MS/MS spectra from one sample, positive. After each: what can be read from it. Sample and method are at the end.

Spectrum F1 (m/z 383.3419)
(79.003, 1);(93.068, 1);(99.097, 1);(123.118, 2);(152.047, 1);(161.108, 1) "C10H13N2+";(171.090, 4);(172.100, 4) "C11H12N2+•";(173.112, 5);(174.108, 1);
(184.093, 2);(186.116, 3) "C12H14N2+•";(187.122, 22) "C12H15N2+ loss of C14H28";(188.127, 2);(196.898, 1);(197.059, 1);(199.120, 2);(200.132, 4);(338.342, 1);(368.319, 2);
(381.191, 1);(383.343, 100) "C26H43N2+ precursor"
Interpretation: Best ion formula, uncertain: C26H43N2+. Retention time: 9.8 min.

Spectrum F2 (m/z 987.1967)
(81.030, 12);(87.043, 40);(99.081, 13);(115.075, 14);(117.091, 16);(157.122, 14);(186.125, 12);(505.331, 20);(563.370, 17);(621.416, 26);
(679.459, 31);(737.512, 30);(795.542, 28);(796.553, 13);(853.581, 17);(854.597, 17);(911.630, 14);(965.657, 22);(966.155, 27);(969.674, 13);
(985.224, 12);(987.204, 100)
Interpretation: Small ions: 157.122 C9H17O2+, 117.091 C6H13O2+, 99.081 C6H11O+, 87.043 C4H7O2+. Retention time: 10.1 min.

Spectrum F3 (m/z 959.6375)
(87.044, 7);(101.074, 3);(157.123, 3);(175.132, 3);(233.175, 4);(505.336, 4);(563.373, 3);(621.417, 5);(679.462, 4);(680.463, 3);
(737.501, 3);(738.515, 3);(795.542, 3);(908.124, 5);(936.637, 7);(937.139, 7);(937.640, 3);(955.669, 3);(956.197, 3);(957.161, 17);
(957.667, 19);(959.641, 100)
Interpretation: Small ions: 87.044 C4H7O2+. Retention time: 9.9 min.

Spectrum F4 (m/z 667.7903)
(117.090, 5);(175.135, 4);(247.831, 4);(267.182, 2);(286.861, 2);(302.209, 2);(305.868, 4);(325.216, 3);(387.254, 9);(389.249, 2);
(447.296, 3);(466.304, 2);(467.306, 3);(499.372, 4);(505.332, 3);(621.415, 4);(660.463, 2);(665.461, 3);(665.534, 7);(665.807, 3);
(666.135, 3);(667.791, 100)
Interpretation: Likely inorganic or metal-containing ion. This scan alone may not settle the call. Retention time: 10.0 min.

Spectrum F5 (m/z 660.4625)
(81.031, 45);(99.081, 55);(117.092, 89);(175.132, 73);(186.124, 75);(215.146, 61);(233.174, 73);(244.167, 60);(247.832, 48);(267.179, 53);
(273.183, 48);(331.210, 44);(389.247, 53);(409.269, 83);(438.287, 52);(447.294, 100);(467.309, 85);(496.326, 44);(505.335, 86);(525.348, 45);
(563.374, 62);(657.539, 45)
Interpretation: No annotation. Retention time: 10.0 min.

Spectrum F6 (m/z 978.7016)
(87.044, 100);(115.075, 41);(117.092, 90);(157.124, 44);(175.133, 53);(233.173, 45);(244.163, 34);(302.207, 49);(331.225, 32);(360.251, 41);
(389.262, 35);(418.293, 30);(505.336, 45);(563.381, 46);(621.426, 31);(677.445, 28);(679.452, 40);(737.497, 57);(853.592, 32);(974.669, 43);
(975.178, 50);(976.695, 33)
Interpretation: Small ions: 115.075 C6H11O2+, 87.044 C4H7O2+. Retention time: 10.0 min.

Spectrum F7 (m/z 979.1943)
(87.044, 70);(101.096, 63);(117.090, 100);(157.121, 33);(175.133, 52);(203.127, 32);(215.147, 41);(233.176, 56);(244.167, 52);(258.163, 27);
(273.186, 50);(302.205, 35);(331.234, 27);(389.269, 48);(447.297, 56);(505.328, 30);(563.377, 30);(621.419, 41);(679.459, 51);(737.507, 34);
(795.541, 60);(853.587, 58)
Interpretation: Small ions: 101.096 C6H13O+, 87.044 C4H7O2+. Retention time: 10.1 min.

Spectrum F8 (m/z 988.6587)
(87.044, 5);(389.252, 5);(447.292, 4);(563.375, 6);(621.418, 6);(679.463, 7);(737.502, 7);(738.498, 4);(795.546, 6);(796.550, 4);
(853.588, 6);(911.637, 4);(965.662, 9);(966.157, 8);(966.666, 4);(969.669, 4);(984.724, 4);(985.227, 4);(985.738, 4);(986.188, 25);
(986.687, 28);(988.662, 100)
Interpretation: Small ions: 87.044 C4H7O2+. Retention time: 10.1 min.

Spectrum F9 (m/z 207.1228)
(83.060, 7) "C4H7N2+ loss of C6H8N2O";(84.065, 2);(124.088, 14) "C6H10N3+ loss of C4H5NO";(125.070, 6) "C6H9N2O+ loss of C4H6N2";(132.102, 2);(147.956, 2);(148.064, 2);(148.088, 30);(149.089, 3);(150.065, 2);
(163.089, 3);(165.114, 82) "C8H13N4+ loss of C2H2O";(166.099, 19);(167.100, 2);(207.125, 100) "C10H15N4O+ precursor"
Interpretation: Ion C10H15N4O+, likely [M+H]+ of C10H14N4O; structure open. Retention time: 9.9 min.

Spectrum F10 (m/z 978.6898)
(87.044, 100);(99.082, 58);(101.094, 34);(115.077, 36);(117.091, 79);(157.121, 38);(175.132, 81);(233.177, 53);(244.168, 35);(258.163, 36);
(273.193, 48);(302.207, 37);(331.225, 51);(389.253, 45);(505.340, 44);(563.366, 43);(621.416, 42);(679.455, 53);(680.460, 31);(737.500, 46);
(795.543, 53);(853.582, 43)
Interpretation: Small ions: 117.091 C6H13O2+, 87.044 C4H7O2+. Retention time: 10.1 min.

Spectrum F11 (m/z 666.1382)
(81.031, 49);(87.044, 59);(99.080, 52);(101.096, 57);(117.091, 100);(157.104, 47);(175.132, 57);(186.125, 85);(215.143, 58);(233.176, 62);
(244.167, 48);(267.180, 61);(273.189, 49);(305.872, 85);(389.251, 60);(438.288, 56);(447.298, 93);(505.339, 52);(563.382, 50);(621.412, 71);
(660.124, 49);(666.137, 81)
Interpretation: Likely inorganic or metal-containing ion. This scan alone may not settle the call. Retention time: 10.0 min.

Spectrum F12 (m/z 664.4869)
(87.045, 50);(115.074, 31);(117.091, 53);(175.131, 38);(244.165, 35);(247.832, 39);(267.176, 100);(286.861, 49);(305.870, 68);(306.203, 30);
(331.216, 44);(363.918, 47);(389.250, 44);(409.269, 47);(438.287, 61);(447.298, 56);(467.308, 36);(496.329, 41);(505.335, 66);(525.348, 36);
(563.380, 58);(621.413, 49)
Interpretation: Small ions: 117.091 C6H13O2+. Retention time: 10.0 min.

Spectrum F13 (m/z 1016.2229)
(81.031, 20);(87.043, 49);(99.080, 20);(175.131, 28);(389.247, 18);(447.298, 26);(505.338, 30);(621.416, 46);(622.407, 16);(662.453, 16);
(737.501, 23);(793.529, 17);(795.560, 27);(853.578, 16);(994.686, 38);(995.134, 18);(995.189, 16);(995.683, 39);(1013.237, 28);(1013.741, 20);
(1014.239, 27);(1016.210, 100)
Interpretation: Small ions: 99.080 C6H11O+, 87.043 C4H7O2+. Retention time: 10.2 min.

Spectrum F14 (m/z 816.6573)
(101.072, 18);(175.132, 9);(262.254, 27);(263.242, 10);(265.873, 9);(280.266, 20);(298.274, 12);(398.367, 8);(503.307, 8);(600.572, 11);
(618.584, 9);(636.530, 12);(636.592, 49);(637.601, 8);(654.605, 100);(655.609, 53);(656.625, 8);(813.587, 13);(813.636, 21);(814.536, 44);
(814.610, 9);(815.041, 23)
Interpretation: Ion formula C46H90NO10+; adduct and structure open. This scan alone may not settle the call. Retention time: 9.9 min.

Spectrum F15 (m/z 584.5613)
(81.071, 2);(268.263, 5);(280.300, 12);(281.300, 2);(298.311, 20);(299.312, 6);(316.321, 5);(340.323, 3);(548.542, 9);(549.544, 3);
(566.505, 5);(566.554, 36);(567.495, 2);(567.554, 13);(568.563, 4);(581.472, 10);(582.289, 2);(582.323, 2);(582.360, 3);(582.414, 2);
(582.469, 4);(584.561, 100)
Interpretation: Ion formula C36H74NO4+; adduct and structure open. This scan alone may not settle the call. Retention time: 9.9 min.

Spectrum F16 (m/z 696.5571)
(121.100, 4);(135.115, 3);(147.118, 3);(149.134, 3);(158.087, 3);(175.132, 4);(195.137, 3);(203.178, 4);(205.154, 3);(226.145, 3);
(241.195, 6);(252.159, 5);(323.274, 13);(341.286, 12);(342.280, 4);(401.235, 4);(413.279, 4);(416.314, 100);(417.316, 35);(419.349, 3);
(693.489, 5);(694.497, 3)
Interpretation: Best ion formula, uncertain: C44H74NO5+. This scan alone may not settle the call. Retention time: 9.8 min.

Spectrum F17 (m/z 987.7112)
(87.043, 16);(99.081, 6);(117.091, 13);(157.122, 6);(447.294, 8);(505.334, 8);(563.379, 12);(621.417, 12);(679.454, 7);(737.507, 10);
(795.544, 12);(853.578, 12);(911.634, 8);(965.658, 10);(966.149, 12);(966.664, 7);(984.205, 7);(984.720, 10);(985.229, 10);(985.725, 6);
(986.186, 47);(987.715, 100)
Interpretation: Small ions: 157.122 C9H17O2+, 117.091 C6H13O2+, 99.081 C6H11O+. Retention time: 10.0 min.

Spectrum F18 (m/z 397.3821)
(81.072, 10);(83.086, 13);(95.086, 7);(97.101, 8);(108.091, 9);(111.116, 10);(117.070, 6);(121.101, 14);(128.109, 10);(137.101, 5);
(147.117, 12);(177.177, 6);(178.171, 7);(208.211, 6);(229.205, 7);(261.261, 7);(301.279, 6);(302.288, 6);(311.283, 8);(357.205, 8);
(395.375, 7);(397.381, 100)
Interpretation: Best ion formula, uncertain: C29H49+. This scan alone may not settle the call. Retention time: 9.9 min.

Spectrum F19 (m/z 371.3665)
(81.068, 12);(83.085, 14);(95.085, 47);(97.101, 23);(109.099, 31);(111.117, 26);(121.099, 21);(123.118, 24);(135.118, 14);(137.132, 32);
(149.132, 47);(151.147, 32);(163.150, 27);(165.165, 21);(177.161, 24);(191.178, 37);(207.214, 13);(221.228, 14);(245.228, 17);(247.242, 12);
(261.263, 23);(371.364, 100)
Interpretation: Small ions: 149.132 C11H17+, 97.101 C7H13+, 95.085 C7H11+, 83.085 C6H11+. Retention time: 9.8 min.

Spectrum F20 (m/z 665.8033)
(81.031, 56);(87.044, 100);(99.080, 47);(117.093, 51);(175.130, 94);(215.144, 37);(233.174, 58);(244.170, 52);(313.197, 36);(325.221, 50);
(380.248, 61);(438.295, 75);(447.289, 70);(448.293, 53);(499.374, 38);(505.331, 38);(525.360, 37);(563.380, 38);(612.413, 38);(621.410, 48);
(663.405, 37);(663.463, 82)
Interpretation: Likely inorganic or metal-containing ion. This scan alone may not settle the call. Retention time: 10.0 min.

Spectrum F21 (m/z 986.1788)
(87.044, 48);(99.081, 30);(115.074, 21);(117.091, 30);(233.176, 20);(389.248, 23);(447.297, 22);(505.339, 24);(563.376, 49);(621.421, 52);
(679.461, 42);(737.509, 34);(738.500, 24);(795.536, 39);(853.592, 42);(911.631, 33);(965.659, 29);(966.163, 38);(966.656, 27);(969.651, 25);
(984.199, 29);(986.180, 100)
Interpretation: Small ions: 117.091 C6H13O2+, 87.044 C4H7O2+. Retention time: 10.0 min.

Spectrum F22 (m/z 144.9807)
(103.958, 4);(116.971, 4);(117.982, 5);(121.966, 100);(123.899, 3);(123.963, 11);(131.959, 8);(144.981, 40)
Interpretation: Likely inorganic or metal-containing ion. Retention time: 10.1 min.

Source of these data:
Sample origin: Homo sapiens
MS platform: maXis
Material: feces
Title: Danone fermentation study
